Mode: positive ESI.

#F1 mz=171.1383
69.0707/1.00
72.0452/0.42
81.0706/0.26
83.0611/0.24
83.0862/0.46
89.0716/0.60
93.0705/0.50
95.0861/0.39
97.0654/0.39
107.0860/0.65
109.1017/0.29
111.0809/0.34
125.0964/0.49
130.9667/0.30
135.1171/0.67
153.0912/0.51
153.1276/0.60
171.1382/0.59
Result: Low-mass fragments fit 153.1276 C10H17O+, 125.0964 C8H13O+, 111.0809 C7H11O+, 109.1017 C8H13+, 97.0654 C6H9O+, 95.0861 C7H11+. It comes off at 894 s.

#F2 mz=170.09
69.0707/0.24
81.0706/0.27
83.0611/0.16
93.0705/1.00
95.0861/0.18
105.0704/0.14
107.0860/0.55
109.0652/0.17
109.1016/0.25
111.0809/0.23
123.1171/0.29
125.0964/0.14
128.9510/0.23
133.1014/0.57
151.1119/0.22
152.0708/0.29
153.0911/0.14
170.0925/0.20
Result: Unknown. It comes off at 798 s.

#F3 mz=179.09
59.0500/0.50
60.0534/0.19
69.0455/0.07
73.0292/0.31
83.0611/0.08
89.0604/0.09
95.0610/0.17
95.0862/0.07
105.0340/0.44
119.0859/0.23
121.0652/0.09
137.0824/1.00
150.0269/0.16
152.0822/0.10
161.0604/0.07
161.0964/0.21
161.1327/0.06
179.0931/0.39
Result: Low-mass fragments fit 137.0824 C6H9N4+, 119.0859 C9H11+, 95.0862 C7H11+, 95.0610 C5H7N2+. It comes off at 688 s.

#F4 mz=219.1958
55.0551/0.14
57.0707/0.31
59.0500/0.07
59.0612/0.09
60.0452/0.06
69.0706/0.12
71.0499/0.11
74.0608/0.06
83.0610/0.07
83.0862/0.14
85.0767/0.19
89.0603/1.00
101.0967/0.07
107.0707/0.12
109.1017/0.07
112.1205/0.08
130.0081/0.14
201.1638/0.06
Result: Low-mass fragments fit 107.0707 C4H11O3+, 101.0967 C6H13O+, 89.0603 C4H9O2+. Possible markers: 89.0603 (polyethylene glycol unit). It comes off at 775 s.

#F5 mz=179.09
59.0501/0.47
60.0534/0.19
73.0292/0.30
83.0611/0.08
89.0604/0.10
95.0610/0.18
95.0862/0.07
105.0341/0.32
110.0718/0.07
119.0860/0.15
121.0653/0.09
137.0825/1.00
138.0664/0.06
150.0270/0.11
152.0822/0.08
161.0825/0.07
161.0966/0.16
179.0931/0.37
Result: Low-mass fragments fit 137.0825 C6H9N4+, 119.0860 C9H11+, 110.0718 C5H8N3+, 95.0862 C7H11+, 95.0610 C5H7N2+. It comes off at 638 s.

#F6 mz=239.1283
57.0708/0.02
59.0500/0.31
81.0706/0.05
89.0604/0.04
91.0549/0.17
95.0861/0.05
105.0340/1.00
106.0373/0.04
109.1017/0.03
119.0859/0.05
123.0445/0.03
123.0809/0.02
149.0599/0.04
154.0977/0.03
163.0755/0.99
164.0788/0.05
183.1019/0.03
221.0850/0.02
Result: Low-mass fragments fit 119.0859 C9H11+, 91.0549 C7H7+. Possible markers: 91.0549 (benzyl or tropylium). It comes off at 886 s.

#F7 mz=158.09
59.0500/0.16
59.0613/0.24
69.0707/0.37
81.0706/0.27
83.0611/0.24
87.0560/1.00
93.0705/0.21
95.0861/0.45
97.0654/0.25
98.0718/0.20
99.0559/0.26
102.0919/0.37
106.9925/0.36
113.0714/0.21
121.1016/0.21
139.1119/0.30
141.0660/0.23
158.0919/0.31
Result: No annotation. It comes off at 760 s.

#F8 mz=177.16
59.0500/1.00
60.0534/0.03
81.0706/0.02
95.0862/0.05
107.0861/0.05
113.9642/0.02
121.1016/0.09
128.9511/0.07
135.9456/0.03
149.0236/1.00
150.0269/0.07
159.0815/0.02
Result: No annotation. It comes off at 788 s.

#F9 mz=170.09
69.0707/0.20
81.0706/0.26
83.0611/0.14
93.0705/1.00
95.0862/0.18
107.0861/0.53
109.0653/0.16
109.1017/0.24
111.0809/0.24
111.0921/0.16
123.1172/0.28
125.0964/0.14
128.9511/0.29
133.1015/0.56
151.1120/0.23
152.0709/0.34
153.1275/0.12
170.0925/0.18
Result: Unassigned. It comes off at 629 s.

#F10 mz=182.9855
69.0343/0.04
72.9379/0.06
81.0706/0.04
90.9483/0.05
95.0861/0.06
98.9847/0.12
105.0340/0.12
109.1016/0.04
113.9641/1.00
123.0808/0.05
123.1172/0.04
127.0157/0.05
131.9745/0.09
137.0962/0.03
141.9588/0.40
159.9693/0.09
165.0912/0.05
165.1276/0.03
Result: Likely inorganic or metal-containing ion. Estimated probability 0.80. It comes off at 551 s.

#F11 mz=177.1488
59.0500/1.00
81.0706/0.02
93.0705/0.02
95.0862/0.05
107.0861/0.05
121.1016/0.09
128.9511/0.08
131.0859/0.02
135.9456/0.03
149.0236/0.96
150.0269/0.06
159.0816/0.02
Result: Not annotated. It comes off at 767 s.

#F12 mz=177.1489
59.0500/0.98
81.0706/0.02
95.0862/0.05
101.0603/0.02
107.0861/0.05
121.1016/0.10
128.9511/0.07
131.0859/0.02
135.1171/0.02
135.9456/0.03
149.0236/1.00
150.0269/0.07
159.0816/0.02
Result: No confident match or formula. It comes off at 889 s.

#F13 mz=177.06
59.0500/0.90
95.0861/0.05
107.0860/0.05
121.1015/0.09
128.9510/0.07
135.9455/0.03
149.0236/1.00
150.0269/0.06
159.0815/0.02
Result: Low-mass fragments fit 95.0861 C7H11+. It comes off at 917 s.

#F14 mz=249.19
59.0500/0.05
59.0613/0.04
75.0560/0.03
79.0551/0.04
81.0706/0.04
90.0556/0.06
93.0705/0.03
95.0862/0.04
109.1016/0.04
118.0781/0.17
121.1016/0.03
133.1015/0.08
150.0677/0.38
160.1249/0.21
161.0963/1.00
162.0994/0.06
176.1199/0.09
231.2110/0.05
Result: Not annotated. It comes off at 974 s.

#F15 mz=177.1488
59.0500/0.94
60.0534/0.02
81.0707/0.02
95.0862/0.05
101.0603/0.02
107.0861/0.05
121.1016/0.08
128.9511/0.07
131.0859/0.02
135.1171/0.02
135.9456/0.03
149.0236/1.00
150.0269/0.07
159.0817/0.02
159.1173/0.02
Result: Not annotated. It comes off at 930 s.

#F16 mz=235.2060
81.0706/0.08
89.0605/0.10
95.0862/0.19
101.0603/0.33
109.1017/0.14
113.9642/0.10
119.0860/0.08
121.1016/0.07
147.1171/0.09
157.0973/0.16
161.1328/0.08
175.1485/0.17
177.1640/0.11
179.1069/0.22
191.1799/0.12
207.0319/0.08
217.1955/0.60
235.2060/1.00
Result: Low-mass fragments fit 161.1328 C12H17+, 147.1171 C11H15+, 121.1016 C9H13+, 119.0860 C9H11+, 109.1017 C8H13+, 95.0862 C7H11+. It comes off at 689 s.

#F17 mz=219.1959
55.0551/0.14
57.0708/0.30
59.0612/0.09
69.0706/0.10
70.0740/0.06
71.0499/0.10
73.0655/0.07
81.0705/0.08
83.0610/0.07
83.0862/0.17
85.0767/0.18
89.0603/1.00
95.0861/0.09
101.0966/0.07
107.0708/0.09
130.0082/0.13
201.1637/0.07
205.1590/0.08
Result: Low-mass fragments fit 107.0708 C4H11O3+, 101.0966 C6H13O+, 89.0603 C4H9O2+. Possible markers: 89.0603 (polyethylene glycol unit). It comes off at 900 s.

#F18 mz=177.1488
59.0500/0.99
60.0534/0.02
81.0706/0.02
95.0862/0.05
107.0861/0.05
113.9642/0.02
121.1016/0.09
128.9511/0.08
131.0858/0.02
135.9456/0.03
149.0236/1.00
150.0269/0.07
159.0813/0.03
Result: Unassigned. It comes off at 848 s.

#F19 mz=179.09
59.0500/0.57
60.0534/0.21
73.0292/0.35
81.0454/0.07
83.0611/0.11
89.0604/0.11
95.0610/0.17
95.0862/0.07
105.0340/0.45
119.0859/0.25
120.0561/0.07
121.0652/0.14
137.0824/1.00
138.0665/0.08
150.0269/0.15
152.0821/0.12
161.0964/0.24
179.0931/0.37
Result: Low-mass fragments fit 137.0824 C6H9N4+, 119.0859 C9H11+, 95.0862 C7H11+, 95.0610 C5H7N2+. It comes off at 593 s.

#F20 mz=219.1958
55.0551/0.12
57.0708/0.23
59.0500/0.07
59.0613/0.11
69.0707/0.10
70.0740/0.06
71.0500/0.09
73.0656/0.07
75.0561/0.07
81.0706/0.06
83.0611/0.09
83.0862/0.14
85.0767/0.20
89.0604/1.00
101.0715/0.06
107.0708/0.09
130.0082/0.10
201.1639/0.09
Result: Low-mass fragments fit 107.0708 C4H11O3+, 89.0604 C4H9O2+. Possible markers: 89.0604 (polyethylene glycol unit). It comes off at 749 s.

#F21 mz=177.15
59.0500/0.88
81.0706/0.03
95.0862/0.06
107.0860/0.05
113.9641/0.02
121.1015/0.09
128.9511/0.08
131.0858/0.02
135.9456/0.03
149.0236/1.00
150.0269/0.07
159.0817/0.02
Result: Low-mass fragments fit 121.1015 C9H13+. It comes off at 991 s.

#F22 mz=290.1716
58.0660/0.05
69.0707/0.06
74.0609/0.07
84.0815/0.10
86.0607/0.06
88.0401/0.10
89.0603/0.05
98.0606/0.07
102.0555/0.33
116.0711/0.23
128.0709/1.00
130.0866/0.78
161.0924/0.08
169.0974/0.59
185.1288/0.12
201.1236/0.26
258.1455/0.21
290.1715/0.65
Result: Low-mass fragments fit 169.0974 C8H13N2O2+, 161.0924 C6H13N2O3+, 130.0866 C6H12NO2+, 128.0709 C6H10NO2+, 116.0711 C5H10NO2+, 102.0555 C4H8NO2+, 98.0606 C5H8NO+. It comes off at 541 s.

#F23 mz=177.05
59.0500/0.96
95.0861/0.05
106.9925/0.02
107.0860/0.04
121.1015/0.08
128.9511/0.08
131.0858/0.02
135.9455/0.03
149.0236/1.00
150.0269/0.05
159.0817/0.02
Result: Unknown. It comes off at 856 s.

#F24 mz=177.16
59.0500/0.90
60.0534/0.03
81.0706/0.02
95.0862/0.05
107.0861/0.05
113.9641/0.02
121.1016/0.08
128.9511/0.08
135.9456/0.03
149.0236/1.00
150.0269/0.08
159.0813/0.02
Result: Not annotated. It comes off at 951 s.

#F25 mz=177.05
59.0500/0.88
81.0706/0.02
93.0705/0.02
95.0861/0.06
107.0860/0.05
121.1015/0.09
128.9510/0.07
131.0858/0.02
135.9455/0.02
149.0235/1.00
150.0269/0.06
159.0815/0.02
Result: No confident match or formula. It comes off at 978 s.

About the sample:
Source: Aspergillus terreus
Acquired on: Q Exactive
Data set: FAC-MS A terreus
Repository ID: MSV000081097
